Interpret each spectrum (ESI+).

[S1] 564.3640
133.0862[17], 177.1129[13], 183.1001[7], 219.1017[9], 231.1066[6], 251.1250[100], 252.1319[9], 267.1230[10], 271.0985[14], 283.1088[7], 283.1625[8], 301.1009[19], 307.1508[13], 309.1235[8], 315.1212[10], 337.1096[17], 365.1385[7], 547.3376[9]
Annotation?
Candidate ion formulas, none certain: C28H51N3NaO7+ (score 0.09, explains 96%). Observed at 511 s.

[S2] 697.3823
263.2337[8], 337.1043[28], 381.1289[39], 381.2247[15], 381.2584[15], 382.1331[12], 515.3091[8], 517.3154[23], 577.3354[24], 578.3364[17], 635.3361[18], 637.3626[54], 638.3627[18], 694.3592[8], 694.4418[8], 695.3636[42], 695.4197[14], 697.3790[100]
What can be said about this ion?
Mass differences fit C2H4O2 to 637.3626, C6H12O6 to 517.3154. Observed at 655 s.

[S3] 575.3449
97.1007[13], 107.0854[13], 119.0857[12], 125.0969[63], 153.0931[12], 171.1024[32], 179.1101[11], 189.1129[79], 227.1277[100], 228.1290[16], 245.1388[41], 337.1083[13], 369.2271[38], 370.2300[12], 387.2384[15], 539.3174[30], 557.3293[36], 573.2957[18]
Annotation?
Tentative composition C29H51O11+. Observed at 630 s.
Peak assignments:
97.1007 = C7H13+
107.0854 = C8H11+
119.0857 = C9H11+
125.0969 = C8H13O+
171.1024 = C9H15O3+
189.1129 = C9H17O4+
227.1277 = C12H19O4+
245.1388 = C12H21O5+
369.2271 = C20H33O6+
387.2384 = C20H35O7+
539.3174 = C29H47O9+
557.3293 = C29H49O10+

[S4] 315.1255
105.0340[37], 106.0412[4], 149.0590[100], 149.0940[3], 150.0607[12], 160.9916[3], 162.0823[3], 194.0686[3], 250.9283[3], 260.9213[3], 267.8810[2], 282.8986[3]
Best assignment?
[M+H]+ of C18H18O5; probably Diethylene glycol dibenzoate, O=C(OCCOCCOC(=O)c1ccccc1)c1ccccc1 or a near isomer. (p = 0.89). Observed at 329 s.
Possible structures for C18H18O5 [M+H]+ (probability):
Diethylene glycol dibenzoate, O=C(OCCOCCOC(=O)c1ccccc1)c1ccccc1, p=0.47
other, p=0.53
Peak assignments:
105.0340 = C7H5O+
149.0590 = C9H9O2+

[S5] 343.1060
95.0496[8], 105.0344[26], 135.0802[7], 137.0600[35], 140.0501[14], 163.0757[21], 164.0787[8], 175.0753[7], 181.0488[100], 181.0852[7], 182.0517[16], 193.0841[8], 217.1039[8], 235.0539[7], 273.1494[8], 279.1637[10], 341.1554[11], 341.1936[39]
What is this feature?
Likely formula C15H20O10 ([M+H-H2O]+, ion C15H19O9+). A better scan would help confirm this. (p = 0.71). Observed at 522 s.
Possible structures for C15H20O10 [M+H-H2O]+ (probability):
COc1cc(C(=O)OCC2OC(O)C(O)C(O)C2O)cc(OC)c1O, p=0.24
Benzoic acid + 1O, 2MeO, O-Hex, COc1cc(C(=O)OC2OC(CO)C(O)C(O)C2O)cc(OC)c1O, p=0.07
COc1cc(C(=O)OC2C(O)OC(CO)C(O)C2O)cc(OC)c1O, p=0.04
COc1cc(C(=O)OC2C(O)C(O)OC(CO)C2O)cc(OC)c1O (in silico), p=0.03
other, p=0.62
Peak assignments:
95.0496 = C6H7O+
105.0344 = C7H5O+
135.0802 = C9H11O+
137.0600 = C8H9O2+
163.0757 = C10H11O2+
175.0753 = C11H11O2+
181.0488 = C9H9O4+
181.0852 = C10H13O3+
193.0841 = C11H13O3+

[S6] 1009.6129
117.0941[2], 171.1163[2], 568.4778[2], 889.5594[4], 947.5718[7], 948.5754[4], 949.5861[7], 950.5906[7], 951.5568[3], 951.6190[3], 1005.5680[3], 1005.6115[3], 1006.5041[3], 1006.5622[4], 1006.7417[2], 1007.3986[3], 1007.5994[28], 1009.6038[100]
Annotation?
Mass differences fit C2H4O2 to 949.5861. Observed at 728 s.

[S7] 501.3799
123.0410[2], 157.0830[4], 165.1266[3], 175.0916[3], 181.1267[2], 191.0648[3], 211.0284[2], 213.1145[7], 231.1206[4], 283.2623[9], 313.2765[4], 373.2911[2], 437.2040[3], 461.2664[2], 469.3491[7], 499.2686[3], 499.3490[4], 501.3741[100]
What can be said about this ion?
Tentative composition C28H53O7+. This ion alone may not settle the call. Observed at 754 s.

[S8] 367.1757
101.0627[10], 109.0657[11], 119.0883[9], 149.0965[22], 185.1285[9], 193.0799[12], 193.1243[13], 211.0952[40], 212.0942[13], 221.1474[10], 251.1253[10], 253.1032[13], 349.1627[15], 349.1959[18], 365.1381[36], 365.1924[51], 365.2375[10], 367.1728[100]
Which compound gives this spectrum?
Mass differences fit H2O to 349.1627. Observed at 537 s.

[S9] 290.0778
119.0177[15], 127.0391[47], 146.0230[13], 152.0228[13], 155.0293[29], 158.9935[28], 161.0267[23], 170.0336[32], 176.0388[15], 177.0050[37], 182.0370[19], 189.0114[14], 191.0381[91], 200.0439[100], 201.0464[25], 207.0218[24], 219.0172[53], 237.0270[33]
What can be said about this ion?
No annotation. Observed at 70 s.

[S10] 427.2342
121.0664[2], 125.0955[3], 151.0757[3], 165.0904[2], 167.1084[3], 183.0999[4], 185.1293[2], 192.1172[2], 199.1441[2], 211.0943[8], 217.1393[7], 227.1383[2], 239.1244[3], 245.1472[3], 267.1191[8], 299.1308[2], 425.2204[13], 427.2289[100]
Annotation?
Tentative composition C20H36NaO8+. This ion alone may not settle the call. (p = 0.63). Observed at 579 s.
Peak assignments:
121.0664 = C8H9O+
151.0757 = C9H11O2+
167.1084 = C10H15O2+
239.1244 = C11H20NaO4+
267.1191 = C12H20NaO5+
427.2289 = precursor

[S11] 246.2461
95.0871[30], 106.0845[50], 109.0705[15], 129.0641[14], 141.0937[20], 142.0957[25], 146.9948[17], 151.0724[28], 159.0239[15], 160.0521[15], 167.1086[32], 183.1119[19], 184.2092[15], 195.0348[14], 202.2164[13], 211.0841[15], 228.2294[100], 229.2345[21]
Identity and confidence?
Tentative composition C14H32NO2+. A better scan would help confirm this. Observed at 538 s.

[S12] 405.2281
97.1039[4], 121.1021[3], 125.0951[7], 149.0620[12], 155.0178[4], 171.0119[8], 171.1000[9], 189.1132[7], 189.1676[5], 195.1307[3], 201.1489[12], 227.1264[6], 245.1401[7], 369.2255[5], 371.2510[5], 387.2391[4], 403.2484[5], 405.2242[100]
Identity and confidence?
Low-mass fragments fit 121.1021 C9H13+. Observed at 642 s.

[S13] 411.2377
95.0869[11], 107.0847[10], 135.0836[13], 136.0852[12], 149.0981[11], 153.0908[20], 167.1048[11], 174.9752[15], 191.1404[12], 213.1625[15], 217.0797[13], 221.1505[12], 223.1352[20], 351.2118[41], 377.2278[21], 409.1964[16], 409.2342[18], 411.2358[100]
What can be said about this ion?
Low-mass fragments fit 95.0869 C7H11+. Observed at 629 s.

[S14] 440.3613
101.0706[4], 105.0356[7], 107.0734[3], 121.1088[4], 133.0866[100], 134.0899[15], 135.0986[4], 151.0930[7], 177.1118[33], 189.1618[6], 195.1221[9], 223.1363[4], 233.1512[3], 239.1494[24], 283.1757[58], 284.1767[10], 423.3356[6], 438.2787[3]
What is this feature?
Tentative composition C22H50NO7+. A better scan would help confirm this. (p = 0.71). Observed at 675 s.
Possible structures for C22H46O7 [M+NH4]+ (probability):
CCCCCCCCCCOCCOCCOCCOCCOCCOCCO, p=0.27
CCCCCCC(CCC)OCCOCCOCCOCCOCCOCCO, p=0.03
other, p=0.70
Peak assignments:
133.0866 = C6H13O3+
177.1118 = C8H17O4+
189.1618 = C14H21+
195.1221 = C8H19O5+
239.1494 = C10H23O6+
283.1757 = C12H27O7+
423.3356 = C22H47O7+

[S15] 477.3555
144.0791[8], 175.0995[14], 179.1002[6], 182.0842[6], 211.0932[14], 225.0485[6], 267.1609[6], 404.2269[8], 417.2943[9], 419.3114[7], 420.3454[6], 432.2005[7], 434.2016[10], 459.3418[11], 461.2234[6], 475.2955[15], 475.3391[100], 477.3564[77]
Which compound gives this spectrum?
Mass differences fit H2O to 459.3418. Candidate ion formulas, none certain: C24H49N2O7+ (score 0.23, explains 61%). Observed at 741 s.

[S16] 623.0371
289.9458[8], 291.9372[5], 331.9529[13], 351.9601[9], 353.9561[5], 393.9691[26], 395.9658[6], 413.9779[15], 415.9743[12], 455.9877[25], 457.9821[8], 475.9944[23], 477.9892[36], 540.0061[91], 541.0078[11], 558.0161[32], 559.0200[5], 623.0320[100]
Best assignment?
Reads as inorganic or metal-containing ion. A better scan would help confirm this. (p = 0.74). Observed at 225 s.

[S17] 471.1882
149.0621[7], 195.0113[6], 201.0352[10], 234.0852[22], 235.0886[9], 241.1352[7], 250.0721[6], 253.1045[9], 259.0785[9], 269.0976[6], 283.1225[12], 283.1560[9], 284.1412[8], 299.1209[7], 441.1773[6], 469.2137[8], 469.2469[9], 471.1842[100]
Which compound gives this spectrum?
Likely formula C20H32O11 ([M+Na]+, ion C20H32NaO11+). A better scan would help confirm this. (p = 0.82). Observed at 499 s.
Possible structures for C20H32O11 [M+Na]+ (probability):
COc1cc(CCCO)cc(OC)c1OC(CO)COC1OC(CO)C(O)C(O)C1O (in silico), p=0.13
COc1cc(OC(CO)COC2OC(CO)C(O)C(O)C2O)c(OC)cc1CCCO, p=0.07
other, p=0.80
Peak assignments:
269.0976 = C11H18NaO6+
283.1560 = C15H23O5+
441.1773 = C19H30NaO10+
471.1842 = precursor

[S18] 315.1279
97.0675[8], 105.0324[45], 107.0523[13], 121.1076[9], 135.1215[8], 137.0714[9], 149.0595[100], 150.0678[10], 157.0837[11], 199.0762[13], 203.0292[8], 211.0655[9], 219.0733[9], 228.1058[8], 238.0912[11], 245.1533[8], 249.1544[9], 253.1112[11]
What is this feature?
Candidate ion formulas, none certain: C16H19N4OS+ (score 0.31, explains 80%). Observed at 538 s.

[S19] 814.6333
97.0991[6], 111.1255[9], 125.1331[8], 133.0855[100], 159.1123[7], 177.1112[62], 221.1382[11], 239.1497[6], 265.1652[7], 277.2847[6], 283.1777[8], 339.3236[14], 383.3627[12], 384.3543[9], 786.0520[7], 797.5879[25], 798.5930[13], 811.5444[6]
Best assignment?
Likely formula C42H84O13 ([M+NH4]+, ion C42H88NO13+). A better scan would help confirm this. (p = 0.84). Observed at 790 s.
Peak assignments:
125.1331 = C9H17+
133.0855 = C6H13O3+
177.1112 = C8H17O4+
221.1382 = C10H21O5+
239.1497 = C10H23O6+
265.1652 = C12H25O6+
339.3236 = C22H43O2+
798.5930 = C41H84NO13+

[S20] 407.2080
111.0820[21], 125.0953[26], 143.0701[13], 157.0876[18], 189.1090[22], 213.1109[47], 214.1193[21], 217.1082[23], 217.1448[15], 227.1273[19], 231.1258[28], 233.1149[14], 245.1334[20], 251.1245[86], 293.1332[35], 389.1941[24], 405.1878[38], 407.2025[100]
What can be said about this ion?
Mass differences fit H2O to 389.1941. Observed at 567 s.

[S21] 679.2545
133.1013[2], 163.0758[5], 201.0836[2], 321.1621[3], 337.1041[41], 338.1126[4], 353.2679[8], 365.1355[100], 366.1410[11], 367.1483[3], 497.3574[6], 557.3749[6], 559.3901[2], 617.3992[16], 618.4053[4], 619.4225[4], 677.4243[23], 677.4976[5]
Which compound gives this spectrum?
Candidate ion formulas, none certain: C40H39O10+ (score 0.15, explains 55%). Observed at 739 s.

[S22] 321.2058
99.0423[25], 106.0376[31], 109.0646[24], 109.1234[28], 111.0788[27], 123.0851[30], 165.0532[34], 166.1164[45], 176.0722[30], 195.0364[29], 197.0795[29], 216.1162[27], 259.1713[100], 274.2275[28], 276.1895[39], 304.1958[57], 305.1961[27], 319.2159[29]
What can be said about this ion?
Unassigned. Observed at 639 s.

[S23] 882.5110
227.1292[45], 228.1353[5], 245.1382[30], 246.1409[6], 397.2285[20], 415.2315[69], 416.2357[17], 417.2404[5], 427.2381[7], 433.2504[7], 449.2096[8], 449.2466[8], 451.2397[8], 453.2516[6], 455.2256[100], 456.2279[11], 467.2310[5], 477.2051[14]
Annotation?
Tentative composition C42H76NO18+. Observed at 589 s.
Peak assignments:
227.1292 = C12H19O4+
245.1382 = C12H21O5+
427.2381 = C33H31+
433.2504 = C32H33O+
449.2096 = C31H29O3+
449.2466 = C32H33O2+
451.2397 = C35H31+
453.2516 = C24H37O8+
467.2310 = C24H35O9+
477.2051 = C32H29O4+

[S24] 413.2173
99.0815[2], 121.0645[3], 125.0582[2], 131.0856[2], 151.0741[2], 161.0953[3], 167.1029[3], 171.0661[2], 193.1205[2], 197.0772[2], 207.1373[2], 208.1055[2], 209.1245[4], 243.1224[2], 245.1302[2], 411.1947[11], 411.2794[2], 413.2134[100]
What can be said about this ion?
Tentative composition C19H34NaO8+. This ion alone may not settle the call. (p = 0.67). Observed at 570 s.
Peak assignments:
99.0815 = C6H11O+
121.0645 = C8H9O+
131.0856 = C10H11+
167.1029 = C8H16NaO2+
171.0661 = C8H11O4+
197.0772 = C8H14NaO4+
413.2134 = precursor

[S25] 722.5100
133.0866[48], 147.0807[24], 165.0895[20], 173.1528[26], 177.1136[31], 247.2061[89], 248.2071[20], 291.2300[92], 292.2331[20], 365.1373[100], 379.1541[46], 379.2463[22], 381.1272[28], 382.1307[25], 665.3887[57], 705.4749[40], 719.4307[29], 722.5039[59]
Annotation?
Tentative composition C37H72NO12+. A better scan would help confirm this. (p = 0.72). Observed at 688 s.
Possible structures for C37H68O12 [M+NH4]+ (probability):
CCCCCCCCCc1ccc(OCCOCCOCCOCCOCCOCCOCCOCCOCCOCCOCCO)cc1, p=0.23
other, p=0.77
Peak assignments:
133.0866 = C6H13O3+
147.0807 = C10H11O+
165.0895 = C10H13O2+
173.1528 = C10H21O2+
177.1136 = C8H17O4+
247.2061 = C17H27O+
291.2300 = C19H31O2+
705.4749 = C37H69O12+
722.5039 = precursor

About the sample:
Species named by the depositors: Colostethus panamansis
Mass spectrometer: maXis
Sample metadata: setting: dorsal skin; extract: ethyl acetate; medium: R2A broth
Dataset: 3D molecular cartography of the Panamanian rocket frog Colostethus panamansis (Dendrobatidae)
